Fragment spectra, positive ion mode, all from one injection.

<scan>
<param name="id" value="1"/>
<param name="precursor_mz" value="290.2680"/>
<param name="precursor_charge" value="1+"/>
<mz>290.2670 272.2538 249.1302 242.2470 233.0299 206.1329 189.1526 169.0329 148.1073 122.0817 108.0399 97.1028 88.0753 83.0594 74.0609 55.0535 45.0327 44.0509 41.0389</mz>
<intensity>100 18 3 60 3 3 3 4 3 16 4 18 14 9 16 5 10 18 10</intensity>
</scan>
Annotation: Ion formula probably C16H36NO3+.
Annotated peaks: 41.0389 C3H5+; 45.0327 C2H5O+; 55.0535 C4H7+; 74.0609 C3H8NO+; 88.0753 C4H10NO+; 122.0817 C4H12NO3+; 242.2470 C15H32NO+ (CH4O2 lost); 290.2670 C16H36NO3+ precursor

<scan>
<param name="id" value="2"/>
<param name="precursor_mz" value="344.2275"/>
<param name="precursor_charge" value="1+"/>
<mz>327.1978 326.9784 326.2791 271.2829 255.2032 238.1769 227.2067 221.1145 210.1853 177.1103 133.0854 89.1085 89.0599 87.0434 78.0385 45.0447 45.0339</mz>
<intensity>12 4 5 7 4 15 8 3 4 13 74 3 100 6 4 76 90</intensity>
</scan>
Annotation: Tentatively heptaethylene glycol, OCCOCCOCCOCCOCCOCCOCCO (C14H30O8, [M+NH4]+). This spectrum alone may not be enough to confirm it.
Chance of each structure for C14H30O8 [M+NH4]+: 57% heptaethylene glycol, OCCOCCOCCOCCOCCOCCOCCO; 43% none of these
Annotated peaks: 45.0339 C2H5O+; 87.0434 C4H7O2+; 89.0599 C4H9O2+; 133.0854 C6H13O3+

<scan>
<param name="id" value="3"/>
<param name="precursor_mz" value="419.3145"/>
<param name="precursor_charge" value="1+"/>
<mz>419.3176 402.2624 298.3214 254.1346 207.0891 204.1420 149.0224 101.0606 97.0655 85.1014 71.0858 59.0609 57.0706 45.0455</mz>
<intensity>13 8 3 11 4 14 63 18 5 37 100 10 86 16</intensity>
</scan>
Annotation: Tentative formulas, best first: C26H43O4+, score 0.82. Assuming C26H43O4+: assigned ions: 149.0224 C8H5O3+, 101.0606 C5H9O2+, 97.0655 C6H9O+, 85.1014 C6H13+, 71.0858 C5H11+, 57.0706 C4H9+. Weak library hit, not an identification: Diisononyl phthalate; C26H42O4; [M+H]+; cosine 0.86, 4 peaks.

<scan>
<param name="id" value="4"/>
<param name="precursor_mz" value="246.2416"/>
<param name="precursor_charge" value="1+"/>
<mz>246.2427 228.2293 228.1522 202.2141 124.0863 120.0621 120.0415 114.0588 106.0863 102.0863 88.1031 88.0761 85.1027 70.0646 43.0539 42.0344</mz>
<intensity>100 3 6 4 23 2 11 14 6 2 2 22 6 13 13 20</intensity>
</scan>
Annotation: Composition C14H32NO2+; not identified further.
Chance of each structure: 30% Myristic acid, CCCCCCCCCCCCCC(=O)O as [M+NH4]+; 18% 2-[decyl(2-hydroxyethyl)amino]ethanol, CCCCCCCCCCN(CCO)CCO as [M+H]+; 52% none of these
Annotated peaks: 42.0344 C2H4N+; 43.0539 C3H7+; 70.0646 C4H8N+; 88.0761 C4H10NO+; 106.0863 C4H12NO2+; 246.2427 C14H32NO2+ precursor

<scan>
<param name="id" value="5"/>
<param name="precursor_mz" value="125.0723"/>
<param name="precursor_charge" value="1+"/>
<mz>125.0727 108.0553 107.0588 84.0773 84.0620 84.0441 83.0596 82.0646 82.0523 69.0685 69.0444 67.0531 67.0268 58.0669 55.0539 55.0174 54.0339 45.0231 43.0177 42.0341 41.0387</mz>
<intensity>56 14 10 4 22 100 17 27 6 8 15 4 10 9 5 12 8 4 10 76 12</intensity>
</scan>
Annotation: Low-mass fragments fit 84.0441 C4H6NO+, 82.0646 C5H8N+, 69.0444 C3H5N2+, 55.0174 C3H3O+, 54.0339 C3H4N+, 43.0177 C2H3O+, 42.0341 C2H4N+, 41.0387 C3H5+.

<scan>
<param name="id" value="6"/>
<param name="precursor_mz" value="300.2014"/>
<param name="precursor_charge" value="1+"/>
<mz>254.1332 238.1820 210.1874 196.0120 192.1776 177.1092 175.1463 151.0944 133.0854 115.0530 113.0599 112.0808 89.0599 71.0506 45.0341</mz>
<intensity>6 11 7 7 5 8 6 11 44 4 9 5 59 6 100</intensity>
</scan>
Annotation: [M+NH4]+ of C12H26O7, probably Hexaethylene glycol, OCCOCCOCCOCCOCCOCCO.
Chance of each structure for C12H26O7 [M+NH4]+: 88% Hexaethylene glycol, OCCOCCOCCOCCOCCOCCO; 12% none of these
Annotated peaks: 45.0341 C2H5O+; 89.0599 C4H9O2+ from *CCOCCO; 113.0599 C6H9O2+; 133.0854 C6H13O3+ from *CCOCCOCCO

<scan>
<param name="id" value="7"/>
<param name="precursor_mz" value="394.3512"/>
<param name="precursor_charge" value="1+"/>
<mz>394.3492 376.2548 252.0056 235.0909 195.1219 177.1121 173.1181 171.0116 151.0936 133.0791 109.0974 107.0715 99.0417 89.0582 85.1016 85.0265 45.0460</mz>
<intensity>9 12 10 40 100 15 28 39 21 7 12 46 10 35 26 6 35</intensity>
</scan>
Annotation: Ion formula probably C21H48NO5+. This spectrum alone may not be enough to confirm it.

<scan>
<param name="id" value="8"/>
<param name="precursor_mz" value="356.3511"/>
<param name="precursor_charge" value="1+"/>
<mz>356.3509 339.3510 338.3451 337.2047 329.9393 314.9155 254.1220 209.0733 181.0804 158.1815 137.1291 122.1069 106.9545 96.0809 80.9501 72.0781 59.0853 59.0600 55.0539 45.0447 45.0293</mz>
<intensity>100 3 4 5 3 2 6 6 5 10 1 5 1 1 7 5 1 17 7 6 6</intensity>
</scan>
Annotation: Low-mass fragments fit 96.0809 C6H10N+, 59.0600 C2H7N2+, 55.0539 C4H7+.

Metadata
Organism or sample type: Homo sapiens
Instrument: 6545 Q-TOF LC/MS
Study: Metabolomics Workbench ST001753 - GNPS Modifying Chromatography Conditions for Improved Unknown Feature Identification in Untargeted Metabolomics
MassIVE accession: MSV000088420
